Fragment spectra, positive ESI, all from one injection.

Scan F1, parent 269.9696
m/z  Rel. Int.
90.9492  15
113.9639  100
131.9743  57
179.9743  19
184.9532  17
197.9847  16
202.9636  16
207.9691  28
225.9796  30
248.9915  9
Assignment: Likely inorganic or metal-containing ion. (p = 0.80). RT 33 s.

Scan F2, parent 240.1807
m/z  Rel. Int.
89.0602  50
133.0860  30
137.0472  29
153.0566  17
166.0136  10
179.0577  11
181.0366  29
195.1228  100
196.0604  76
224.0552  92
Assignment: Losses from the precursor: C2H7N to 195.1228. Likely formula C10H22O5 ([M+NH4]+, ion C10H26NO5+). Some main peaks are unassigned, so the spectrum may be mixed. RT 35 s.

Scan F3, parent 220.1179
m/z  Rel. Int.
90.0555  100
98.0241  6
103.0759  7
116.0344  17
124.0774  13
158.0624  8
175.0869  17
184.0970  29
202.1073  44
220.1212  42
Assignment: Losses from the precursor: H2O to 202.1073, 2 H2O to 184.0970. [M+H]+ of C9H17NO5, probably pantothenic acid, CC(C)(CO)C(O)C(=O)NCCC(=O)O. (p = 0.82). RT 39 s.
Ranked candidates for C9H17NO5 [M+H]+: pantothenic acid, CC(C)(CO)C(O)C(=O)NCCC(=O)O (82%); other (18%)

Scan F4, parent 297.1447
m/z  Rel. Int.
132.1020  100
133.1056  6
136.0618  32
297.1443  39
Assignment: Likely formula C14H20N2O5 ([M+H]+, ion C14H21N2O5+). This scan alone may not settle the call. (p = 0.71). RT 39 s.
Ranked candidates for C14H20N2O5 [M+H]+: NCCCC(NC(Cc1ccc(O)cc1)C(=O)O)C(=O)O (26%); other (74%)

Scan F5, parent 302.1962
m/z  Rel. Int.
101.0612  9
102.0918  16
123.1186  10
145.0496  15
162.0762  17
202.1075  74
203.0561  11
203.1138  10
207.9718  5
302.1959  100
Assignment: Tentative composition C15H28NO5+. This scan alone may not settle the call. (p = 0.81). RT 40 s.

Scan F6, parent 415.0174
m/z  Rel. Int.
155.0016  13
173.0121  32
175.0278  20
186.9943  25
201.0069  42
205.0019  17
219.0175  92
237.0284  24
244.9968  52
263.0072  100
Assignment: Likely metal adduct ion. (p = 0.69). RT 44 s.

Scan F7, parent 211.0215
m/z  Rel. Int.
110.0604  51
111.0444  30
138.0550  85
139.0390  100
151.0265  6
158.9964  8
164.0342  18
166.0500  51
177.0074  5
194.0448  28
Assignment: Composition C7H8NaO6+; not identified further. This ion alone may not settle the call. Some main peaks are unassigned, so the spectrum may be mixed. RT 45 s.

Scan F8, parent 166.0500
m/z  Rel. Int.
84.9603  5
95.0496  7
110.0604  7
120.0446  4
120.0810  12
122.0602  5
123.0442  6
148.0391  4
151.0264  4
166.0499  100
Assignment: Losses from the precursor: H2O to 148.0391, HNCO to 123.0442, CO2 to 122.0602, CH2O2 to 120.0446. [M+H]+ of C8H7NO3, probably Coixol, COc1ccc2nc(O)oc2c1. (p = 0.75). RT 46 s.
Ranked candidates for C8H7NO3 [M+H]+: Coixol, COc1ccc2nc(O)oc2c1 (75%); 5-methoxy-3H-1,3-benzoxazol-2-one, COc1ccc2oc(=O)[nH]c2c1 (5%); other (20%)

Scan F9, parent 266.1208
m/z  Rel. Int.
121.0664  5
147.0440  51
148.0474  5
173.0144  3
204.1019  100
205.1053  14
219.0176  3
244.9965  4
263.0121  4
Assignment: Likely formula C14H20NO2S ([M]+, ion C14H20NO2S+). (p = 0.86). RT 51 s.
Ranked candidates for C14H20NO2S [M]+: C[S+](C)CCCNC(=O)C=Cc1ccc(O)cc1 (in silico) (24%); other (76%)

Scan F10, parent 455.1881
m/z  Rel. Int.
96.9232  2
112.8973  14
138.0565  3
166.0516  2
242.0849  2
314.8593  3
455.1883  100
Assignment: Composition C20H32NaO10+; not identified further. This ion alone may not settle the call. RT 54 s.

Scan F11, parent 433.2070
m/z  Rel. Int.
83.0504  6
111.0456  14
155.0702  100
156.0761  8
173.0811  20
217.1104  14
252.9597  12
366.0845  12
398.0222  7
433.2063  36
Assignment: Tentative composition C20H33O10+. This ion alone may not settle the call. (p = 0.53). RT 55 s.

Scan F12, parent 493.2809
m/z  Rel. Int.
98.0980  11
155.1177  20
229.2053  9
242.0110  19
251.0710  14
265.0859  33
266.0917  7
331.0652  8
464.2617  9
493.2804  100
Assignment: [M+H]+ of C28H36N4O4; a weak lead is O=C1C2c3cc(ccc3OC2c2ccc(O)cc2)C2CC(O)=NCCCN1CCCCNCCCN2 or something close to it. This scan alone may not settle the call. (p = 0.51). RT 59 s.
Ranked candidates for C28H36N4O4 [M+H]+: O=C1C2c3cc(ccc3OC2c2ccc(O)cc2)C2CC(O)=NCCCN1CCCCNCCCN2 (31%); O=C1CC2NCCCNCCCCN(CCCN1)C(=O)C=Cc1ccc(O)c(c1)Oc1ccc2cc1 (11%); O=C1CC2NCCCNCCCCN(CCCN1)C(=O)C1c3c(cccc32)OC1c1ccc(O)cc1 (10%); O=C1CC2NCCCCNCCCN(CCCN1)C(=O)C1c3cc2ccc3OC1c1ccc(O)cc1 (5%); other (43%)

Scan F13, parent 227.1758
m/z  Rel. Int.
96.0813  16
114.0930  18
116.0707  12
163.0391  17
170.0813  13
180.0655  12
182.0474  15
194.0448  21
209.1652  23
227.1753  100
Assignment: Losses from the precursor: H2O to 209.1652. Tentative composition C12H23N2O2+. RT 60 s.

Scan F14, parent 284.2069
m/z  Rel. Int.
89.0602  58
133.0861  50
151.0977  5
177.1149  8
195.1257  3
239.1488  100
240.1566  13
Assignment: Losses from the precursor: C2H7N to 239.1488. [M+NH4]+ of C12H26O6; best candidate, uncertain: 3,6,9,12,15-Pentaoxaheptadecan-1-ol, CCOCCOCCOCCOCCOCCO. (p = 0.55). RT 64 s.
Ranked candidates for C12H26O6 [M+NH4]+: 3,6,9,12,15-Pentaoxaheptadecan-1-ol, CCOCCOCCOCCOCCOCCO (55%); other (45%)

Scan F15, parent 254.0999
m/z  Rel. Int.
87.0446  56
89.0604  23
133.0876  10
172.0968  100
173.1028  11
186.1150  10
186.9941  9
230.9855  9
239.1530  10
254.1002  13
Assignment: Likely formula C10H17NO5 ([M+Na]+, ion C10H17NNaO5+). This scan alone may not settle the call. (p = 0.71). RT 66 s.
Ranked candidates for C10H17NO5 [M+Na]+: 2-[acetyl(2-acetyloxyethyl)amino]ethyl acetate, CC(=O)OCCN(CCOC(C)=O)C(C)=O (29%); other (71%)

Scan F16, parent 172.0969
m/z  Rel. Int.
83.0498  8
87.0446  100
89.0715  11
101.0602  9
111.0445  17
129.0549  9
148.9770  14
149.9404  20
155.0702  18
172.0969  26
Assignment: Losses from the precursor: NH3 to 155.0702. Tentative composition C8H14NO3+. (p = 0.80). RT 70 s.

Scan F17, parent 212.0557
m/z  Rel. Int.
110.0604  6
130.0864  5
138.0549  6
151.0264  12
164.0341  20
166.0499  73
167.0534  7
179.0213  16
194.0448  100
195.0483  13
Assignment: Losses from the precursor: H2O to 194.0448, CH2O2 to 166.0499. [M+H]+ of C9H9NO5, probably DIMBOA, COc1ccc2c(c1)OC(O)C(=O)N2O. (p = 0.79). RT 71 s.
Ranked candidates for C9H9NO5 [M+H]+: DIMBOA, COc1ccc2c(c1)OC(O)C(=O)N2O (79%); other (21%)

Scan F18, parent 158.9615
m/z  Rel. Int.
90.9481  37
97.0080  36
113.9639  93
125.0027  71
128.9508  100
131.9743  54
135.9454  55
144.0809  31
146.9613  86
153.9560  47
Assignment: Likely inorganic or metal-containing ion. (p = 0.80). RT 73 s.

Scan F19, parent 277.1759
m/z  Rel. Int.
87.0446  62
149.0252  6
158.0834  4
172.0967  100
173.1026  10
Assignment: Tentative composition C12H25N2O5+. (p = 0.90). RT 76 s.

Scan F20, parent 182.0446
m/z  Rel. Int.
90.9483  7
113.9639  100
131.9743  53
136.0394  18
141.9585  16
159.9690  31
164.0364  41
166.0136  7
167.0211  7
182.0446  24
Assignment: Losses from the precursor: CH2O2 to 136.0394. Composition C8H8NO4+; not identified further. This scan alone may not settle the call. Some main peaks are unassigned, so the spectrum may be mixed. RT 79 s.

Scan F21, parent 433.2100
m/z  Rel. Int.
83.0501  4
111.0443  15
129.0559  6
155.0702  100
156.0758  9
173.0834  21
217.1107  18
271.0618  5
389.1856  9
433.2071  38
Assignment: Fragments with one fitting formula: 111.0443 C6H7O2+. Candidate ion formulas, none certain: C24H30N2NaO4+ (79% of fragment height). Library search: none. RT 80 s.

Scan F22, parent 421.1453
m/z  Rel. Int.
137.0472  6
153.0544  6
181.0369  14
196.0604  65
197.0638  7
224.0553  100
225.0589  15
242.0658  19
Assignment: Likely COc1ccc2c(c1OC)OC(OC1OC(CO)C(O)C(O)C1O)C(=O)N2O or a close isomer (C16H21NO11, [M+NH4]+). Class: Organooxygen compounds. (p = 0.72). RT 80 s.
Ranked candidates for C16H21NO11 [M+NH4]+: COc1ccc2c(c1OC)OC(OC1OC(CO)C(O)C(O)C1O)C(=O)N2O (72%); other (28%)

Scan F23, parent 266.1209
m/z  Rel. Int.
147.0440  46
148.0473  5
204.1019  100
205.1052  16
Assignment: Likely formula C14H20NO2S ([M]+, ion C14H20NO2S+). (p = 0.87). RT 81 s.
Ranked candidates for C14H20NO2S [M]+: C[S+](C)CCCNC(=O)C=Cc1ccc(O)cc1 (in silico) (24%); other (76%)

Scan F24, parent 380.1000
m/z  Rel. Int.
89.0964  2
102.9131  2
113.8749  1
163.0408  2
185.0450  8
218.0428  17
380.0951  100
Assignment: Fragments with one fitting formula: 89.0964 C5H13O+. Candidate ion formulas, none certain: C12H25NNaO7P2+ (79% of fragment height). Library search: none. RT 84 s.

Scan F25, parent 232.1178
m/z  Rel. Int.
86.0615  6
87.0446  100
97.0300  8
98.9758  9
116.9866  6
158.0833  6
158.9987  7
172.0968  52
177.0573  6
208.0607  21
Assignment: Losses from the precursor: C2H4O2 to 172.0968. Tentative composition C10H18NO5+. This ion alone may not settle the call. (p = 0.67). RT 85 s.

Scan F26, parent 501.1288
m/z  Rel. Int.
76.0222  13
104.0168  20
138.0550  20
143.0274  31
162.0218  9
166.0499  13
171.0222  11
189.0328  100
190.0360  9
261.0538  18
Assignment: Tentative composition C19H25N4O10S+. (p = 0.64). RT 87 s.

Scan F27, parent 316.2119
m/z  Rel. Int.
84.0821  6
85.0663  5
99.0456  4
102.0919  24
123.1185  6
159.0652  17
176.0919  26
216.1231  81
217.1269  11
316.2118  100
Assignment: [M+H]+ of C16H29NO5; a weak lead is COC(=O)CCC(=O)OCCN1C(C)(C)CC(O)CC1(C)C or something close to it. This scan alone may not settle the call. (p = 0.52). RT 90 s.
Ranked candidates for C16H29NO5 [M+H]+: COC(=O)CCC(=O)OCCN1C(C)(C)CC(O)CC1(C)C (29%); C=C(CC(=O)OC)OOCCN1C(C)(C)CC(O)CC1(C)C (6%); COC(=O)CCC(=O)OCCN1C(C)(C)CCC(O)C1(C)C (4%); COC(=O)CCC(=O)OC1CC(C)(C)N(CCO)C(C)(C)C1 (in silico) (3%); other (58%)

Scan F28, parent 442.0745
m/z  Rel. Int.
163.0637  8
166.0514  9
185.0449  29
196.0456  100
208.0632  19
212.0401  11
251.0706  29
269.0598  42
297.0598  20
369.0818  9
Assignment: Likely formula C16H21NO11 ([M+K]+, ion C16H21KNO11+). This ion alone may not settle the call. (p = 0.84). RT 94 s.

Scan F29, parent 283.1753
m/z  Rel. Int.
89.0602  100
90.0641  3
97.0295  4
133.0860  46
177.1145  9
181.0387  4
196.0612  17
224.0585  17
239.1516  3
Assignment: [M+H]+ of C12H26O7, probably Hexaethylene glycol, OCCOCCOCCOCCOCCOCCO. This scan alone may not settle the call. (p = 0.87). RT 97 s.
Ranked candidates for C12H26O7 [M+H]+: Hexaethylene glycol, OCCOCCOCCOCCOCCOCCO (87%); other (13%)

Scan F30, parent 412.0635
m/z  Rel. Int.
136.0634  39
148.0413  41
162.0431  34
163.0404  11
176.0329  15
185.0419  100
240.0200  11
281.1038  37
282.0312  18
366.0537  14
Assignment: Composition C15H19KNO10+; not identified further. This ion alone may not settle the call. RT 102 s.

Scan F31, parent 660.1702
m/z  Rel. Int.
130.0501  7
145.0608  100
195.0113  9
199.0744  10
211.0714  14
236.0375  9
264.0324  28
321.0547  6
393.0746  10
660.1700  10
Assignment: Likely formula C26H33N3O15S ([M+H]+, ion C26H34N3O15S+). (p = 0.88). RT 105 s.

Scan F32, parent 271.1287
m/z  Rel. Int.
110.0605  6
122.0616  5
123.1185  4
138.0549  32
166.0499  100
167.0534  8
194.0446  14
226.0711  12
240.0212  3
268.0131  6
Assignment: Losses from the precursor: C2H7N to 226.0711. Tentative composition C12H19N2O5+. (p = 0.52). RT 106 s.
Ranked candidates for C12H15NO5 [M+NH4]+: CCOC1Oc2cc(OC)ccc2N(OC)C1=O (in silico) (11%); other (89%)

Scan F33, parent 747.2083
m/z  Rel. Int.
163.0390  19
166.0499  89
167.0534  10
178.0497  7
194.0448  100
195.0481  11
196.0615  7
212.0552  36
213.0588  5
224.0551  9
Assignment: Tentative composition C30H39N2O20+. (p = 0.88). RT 108 s.
Ranked candidates for C15H19NO10 [2M+H]+: DIMBOA + O-Hex, COc1ccc2c(c1)OC(OC1OC(CO)C(O)C(O)C1O)C(=O)N2O (30%); other (70%)

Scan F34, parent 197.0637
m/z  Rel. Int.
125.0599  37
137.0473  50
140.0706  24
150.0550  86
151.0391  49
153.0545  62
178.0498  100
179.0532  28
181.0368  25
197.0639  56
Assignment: Likely formula C9H9NO4 ([M+H]+, ion C9H10NO4+). What was isolated is the M+1 isotope of that ion. (p = 0.90). RT 108 s.

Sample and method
Organism: Zea mays
Instrument: Q-Exactive
Health: infected
Method: Q-Exactive LC-MS/MS
Project: 3D-Maize I
